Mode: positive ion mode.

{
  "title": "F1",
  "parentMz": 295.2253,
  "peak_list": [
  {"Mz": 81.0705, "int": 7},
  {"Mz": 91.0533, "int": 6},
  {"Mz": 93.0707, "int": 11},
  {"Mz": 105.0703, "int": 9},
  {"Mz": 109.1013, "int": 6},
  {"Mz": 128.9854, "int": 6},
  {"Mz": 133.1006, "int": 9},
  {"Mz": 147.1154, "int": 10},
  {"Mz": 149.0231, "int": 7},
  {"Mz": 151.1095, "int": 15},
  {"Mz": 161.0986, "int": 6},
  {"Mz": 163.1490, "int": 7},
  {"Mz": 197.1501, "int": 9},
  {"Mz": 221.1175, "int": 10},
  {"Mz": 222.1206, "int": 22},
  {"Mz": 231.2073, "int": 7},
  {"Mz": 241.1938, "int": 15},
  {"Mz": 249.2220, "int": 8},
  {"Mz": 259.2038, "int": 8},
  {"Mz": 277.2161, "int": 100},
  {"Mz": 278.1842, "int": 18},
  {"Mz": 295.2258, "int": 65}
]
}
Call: Ion formula probably C18H31O3+. tR 0.8 min.
Fragment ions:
- 295.2258 precursor
- 277.2161 C18H29O2+ (loss of H2O)
- 259.2038 C18H27O+ (loss of 2 H2O)
- 249.2220 C17H29O+ (loss of CH2O2)
- 241.1938 C18H25+ (loss of 3 H2O)
- 147.1154 C11H15+
- 133.1006 C10H13+
- 109.1013 C8H13+
- 105.0703 C8H9+
- 91.0533 C7H7+
- 81.0705 C6H9+

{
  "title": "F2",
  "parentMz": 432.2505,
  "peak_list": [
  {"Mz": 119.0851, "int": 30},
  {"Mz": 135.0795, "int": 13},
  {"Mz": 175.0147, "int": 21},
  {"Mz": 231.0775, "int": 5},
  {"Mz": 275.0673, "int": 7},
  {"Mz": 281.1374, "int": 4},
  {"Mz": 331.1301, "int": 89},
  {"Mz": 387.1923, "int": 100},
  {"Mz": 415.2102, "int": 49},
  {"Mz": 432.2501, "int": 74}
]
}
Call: Neutral losses: C2H7N to 387.1923. Low-mass fragments fit 119.0851 C9H11+. Ranked ion formulas (unconfirmed): C21H39NO6P+ 0.28. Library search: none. tR 0.8 min.

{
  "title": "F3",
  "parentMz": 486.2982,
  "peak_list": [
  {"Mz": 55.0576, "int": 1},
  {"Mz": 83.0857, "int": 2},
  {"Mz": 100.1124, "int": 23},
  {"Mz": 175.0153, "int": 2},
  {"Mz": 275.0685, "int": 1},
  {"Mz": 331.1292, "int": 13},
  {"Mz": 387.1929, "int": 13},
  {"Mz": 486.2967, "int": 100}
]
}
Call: Low-mass fragments fit 100.1124 C6H14N+, 83.0857 C6H11+. Formula: undetermined. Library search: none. tR 0.8 min.

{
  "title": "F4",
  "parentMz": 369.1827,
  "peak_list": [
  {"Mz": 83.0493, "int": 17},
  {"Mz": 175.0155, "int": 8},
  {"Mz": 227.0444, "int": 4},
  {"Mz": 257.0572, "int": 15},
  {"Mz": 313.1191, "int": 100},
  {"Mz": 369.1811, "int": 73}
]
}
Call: Ion formula probably C21H25N2O4+. tR 0.8 min.
Fragment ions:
- 369.1811 precursor
- 313.1191 C17H17N2O4+ (loss of C4H8)
- 227.0444 C12H7N2O3+
- 83.0493 C5H7O+

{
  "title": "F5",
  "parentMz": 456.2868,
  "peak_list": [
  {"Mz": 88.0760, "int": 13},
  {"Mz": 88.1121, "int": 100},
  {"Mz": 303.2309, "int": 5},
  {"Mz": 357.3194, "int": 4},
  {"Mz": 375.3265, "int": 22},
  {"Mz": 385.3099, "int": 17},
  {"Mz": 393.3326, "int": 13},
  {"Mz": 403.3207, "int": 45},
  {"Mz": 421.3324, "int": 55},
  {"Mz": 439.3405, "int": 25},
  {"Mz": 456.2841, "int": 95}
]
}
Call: Low-mass fragments fit 88.1121 C5H14N+, 88.0760 C4H10NO+. Formula: undetermined. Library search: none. tR 0.9 min.

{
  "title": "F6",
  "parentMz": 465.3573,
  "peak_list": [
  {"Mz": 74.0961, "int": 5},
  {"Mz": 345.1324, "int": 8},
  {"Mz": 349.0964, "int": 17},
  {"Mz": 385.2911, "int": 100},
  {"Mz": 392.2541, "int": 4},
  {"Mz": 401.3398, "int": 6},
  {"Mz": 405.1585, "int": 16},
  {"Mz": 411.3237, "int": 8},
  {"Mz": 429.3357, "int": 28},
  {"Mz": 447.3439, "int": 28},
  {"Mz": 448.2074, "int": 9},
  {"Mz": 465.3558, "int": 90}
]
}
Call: Ion formula probably C28H49O5+. This scan alone may not settle the call. tR 0.9 min.

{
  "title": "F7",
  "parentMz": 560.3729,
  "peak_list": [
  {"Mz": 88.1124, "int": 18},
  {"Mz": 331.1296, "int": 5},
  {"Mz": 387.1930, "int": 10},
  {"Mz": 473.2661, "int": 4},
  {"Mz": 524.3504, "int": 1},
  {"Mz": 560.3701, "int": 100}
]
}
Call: Low-mass fragments fit 88.1124 C5H14N+. Ranked ion formulas (unconfirmed): C29H55NO7P+ 0.35. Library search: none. tR 0.9 min.

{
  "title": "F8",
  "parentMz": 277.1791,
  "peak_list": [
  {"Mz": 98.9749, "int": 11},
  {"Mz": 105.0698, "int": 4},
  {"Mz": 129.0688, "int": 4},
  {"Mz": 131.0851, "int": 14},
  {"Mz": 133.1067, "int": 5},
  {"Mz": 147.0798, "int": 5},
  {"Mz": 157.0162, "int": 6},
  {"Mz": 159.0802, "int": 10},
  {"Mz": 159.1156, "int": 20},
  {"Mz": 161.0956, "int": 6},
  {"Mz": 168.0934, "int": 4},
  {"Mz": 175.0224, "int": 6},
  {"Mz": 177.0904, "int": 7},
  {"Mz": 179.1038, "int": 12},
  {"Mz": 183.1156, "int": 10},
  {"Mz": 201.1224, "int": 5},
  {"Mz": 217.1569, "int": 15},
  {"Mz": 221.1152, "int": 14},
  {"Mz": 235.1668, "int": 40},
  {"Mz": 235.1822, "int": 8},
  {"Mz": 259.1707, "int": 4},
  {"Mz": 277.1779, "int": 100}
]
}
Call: Ion formula probably C17H25O3+. tR 0.9 min.

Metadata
Sample origin: Homo sapiens
Study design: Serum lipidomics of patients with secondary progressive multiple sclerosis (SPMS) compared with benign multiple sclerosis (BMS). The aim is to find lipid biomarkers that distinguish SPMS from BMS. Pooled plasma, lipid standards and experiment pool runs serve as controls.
Preparation in this study: Serum lipid extraction.
Clinical group: benign multiple sclerosis
Material: serum
Method: LC-QTOF positive mode
Project: Metabolomics Workbench ST000688 - GNPS - Biomarkers for different types of Multiple Scelerosis (MS) (BMS vs SPMS lipidomics)
Accession: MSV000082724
